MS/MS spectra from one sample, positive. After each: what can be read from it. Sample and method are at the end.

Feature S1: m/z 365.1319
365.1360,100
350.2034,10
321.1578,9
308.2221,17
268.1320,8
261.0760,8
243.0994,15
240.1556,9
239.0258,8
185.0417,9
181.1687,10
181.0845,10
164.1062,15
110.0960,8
Ion formula probably C20H22NaO5+. This scan alone may not settle the call. Retention time: 16.3 min.

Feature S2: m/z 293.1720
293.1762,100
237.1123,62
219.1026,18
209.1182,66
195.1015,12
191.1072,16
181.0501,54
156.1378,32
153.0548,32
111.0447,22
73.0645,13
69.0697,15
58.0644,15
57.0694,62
Ion formula probably C17H25O4+. This scan alone may not settle the call. (p = 0.83). Retention time: 16.3 min.
Peak formulas, by exact mass: 293.1762 precursor; 237.1123 C13H17O4+ (C4H8 lost); 219.1026 C13H15O3+ (C4H10O lost); 209.1182 C12H17O3+ (C5H8O lost); 195.1015 C11H15O3+ (C6H10O lost); 191.1072 C12H15O2+; 181.0501 C9H9O4+; 153.0548 C8H9O3+; 111.0447 C6H7O2+; 73.0645 C4H9O+; 69.0697 C5H9+; 57.0694 C4H9+

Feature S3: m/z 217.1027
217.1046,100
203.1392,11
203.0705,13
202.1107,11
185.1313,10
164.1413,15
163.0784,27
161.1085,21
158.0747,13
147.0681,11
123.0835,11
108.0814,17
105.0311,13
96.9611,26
Fragments with one fitting formula: 108.0814 C7H10N+. No confident formula. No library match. Retention time: 16.3 min.

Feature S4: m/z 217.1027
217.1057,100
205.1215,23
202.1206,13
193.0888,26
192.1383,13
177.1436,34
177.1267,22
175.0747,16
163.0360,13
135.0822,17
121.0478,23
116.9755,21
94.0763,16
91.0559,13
No confident formula. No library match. Retention time: 16.3 min.

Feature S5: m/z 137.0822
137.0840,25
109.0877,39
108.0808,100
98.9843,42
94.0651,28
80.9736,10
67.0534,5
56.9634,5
Mass differences fit CO to 109.0877. Fragments with one fitting formula: 108.0808 C7H10N+, 94.0651 C6H8N+. No confident formula. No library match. Retention time: 16.4 min.

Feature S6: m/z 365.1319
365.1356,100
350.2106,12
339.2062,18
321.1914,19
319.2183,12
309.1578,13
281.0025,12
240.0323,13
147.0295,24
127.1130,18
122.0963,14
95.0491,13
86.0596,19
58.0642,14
Fragments with one fitting formula: 122.0963 C8H12N+, 86.0596 C4H8NO+. No confident formula. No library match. Retention time: 16.4 min.

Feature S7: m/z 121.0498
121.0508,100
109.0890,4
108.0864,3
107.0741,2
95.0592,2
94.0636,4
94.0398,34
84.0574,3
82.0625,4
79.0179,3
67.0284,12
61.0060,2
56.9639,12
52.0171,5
C5H5N4+; most likely C5H4N4 as [M+H]+. No structure assigned. This scan alone may not settle the call. (p = 0.93). Retention time: 16.4 min.
Chance of each structure for C5H4N4 [M+H]+: Purine, c1ncc2nc[nH]c2n1: 0.34; 1H-pyrrolo[2,3-d]imidazol-5-imine, N=C1C=c2[nH]cnc2=N1: 0.05; 2-(1H-azirin-2-yl)-1,3,5-triazine, C1=C(c2ncncn2)N1: 0.04; 2,4,7,8-tetrazabicyclo[4.2.1]nona-1(8),2,4,6(9)-tetraene, C1=NC=Nc2cc1[nH]n2: 0.03; something else: 0.54
Peak formulas, by exact mass: 121.0508 precursor; 94.0398 C4H4N3+ (HCN lost); 67.0284 C3H3N2+ (C2H2N2 lost)

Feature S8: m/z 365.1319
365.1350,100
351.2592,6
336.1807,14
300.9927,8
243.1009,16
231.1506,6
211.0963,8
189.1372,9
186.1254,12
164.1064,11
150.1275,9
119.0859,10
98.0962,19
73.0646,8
Fragments with one fitting formula: 150.1275 C10H16N+, 119.0859 C9H11+, 98.0962 C6H12N+. No confident formula. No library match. Retention time: 16.4 min.

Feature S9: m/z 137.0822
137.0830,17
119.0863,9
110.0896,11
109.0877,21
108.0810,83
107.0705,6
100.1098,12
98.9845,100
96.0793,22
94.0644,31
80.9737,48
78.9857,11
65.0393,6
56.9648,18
Mass differences fit CO to 109.0877. Fragments with one fitting formula: 108.0810 C7H10N+, 107.0705 C4H11O3+, 94.0644 C6H8N+. No confident formula. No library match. Retention time: 16.4 min.

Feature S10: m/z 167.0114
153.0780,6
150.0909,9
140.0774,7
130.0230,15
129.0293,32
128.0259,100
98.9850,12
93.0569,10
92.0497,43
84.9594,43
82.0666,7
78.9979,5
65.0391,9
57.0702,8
Fragments with one fitting formula: 92.0497 C6H6N+. No confident formula. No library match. Retention time: 16.5 min.

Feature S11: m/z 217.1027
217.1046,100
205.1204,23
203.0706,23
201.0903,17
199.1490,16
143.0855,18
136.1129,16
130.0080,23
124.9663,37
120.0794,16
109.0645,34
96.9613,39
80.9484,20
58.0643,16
Fragments with one fitting formula: 143.0855 C11H11+, 136.1129 C9H14N+. No confident formula. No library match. Retention time: 16.5 min.

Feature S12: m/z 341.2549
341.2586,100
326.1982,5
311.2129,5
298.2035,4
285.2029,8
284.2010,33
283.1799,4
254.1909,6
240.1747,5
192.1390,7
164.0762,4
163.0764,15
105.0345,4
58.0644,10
Fragments with one fitting formula: 58.0644 C3H8N+. No confident formula. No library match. Retention time: 16.5 min.

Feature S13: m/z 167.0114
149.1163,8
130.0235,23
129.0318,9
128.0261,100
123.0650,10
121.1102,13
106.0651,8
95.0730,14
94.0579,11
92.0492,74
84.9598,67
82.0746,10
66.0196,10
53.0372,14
Fragments with one fitting formula: 92.0492 C6H6N+. No confident formula. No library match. Retention time: 16.5 min.

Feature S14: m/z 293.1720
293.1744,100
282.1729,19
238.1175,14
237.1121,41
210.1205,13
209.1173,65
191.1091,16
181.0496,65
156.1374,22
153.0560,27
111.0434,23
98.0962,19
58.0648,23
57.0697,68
Ion formula probably C17H25O4+. This scan alone may not settle the call. (p = 0.89). Retention time: 16.6 min.
Peak formulas, by exact mass: 293.1744 precursor; 237.1121 C13H17O4+ (C4H8 lost); 209.1173 C12H17O3+ (C5H8O lost); 181.0496 C9H9O4+; 111.0434 C6H7O2+; 57.0697 C4H9+

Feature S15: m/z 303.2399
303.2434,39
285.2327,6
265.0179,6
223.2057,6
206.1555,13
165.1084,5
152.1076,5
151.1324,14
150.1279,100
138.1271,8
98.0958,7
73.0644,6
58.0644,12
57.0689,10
Ranked ion formulas (unconfirmed): C19H31N2O+ 0.89. The first would be C19H30N2O as [M+H]+. Under C19H31N2O+: fragments: 285.2327 C19H29N2+, 223.2057 C15H27O+, 152.1076 C9H14NO+, 150.1279 C10H16N+, 138.1271 C9H16N+, 98.0958 C6H12N+, 73.0644 C4H9O+, 58.0644 C3H8N+. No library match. Retention time: 16.6 min.

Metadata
Organism: Streptomyces sp.
This injection: material: mycelium; strain: CBMAI 2043
Data set: Endophytic Streptomyces sp. CBMAI 2043
Repository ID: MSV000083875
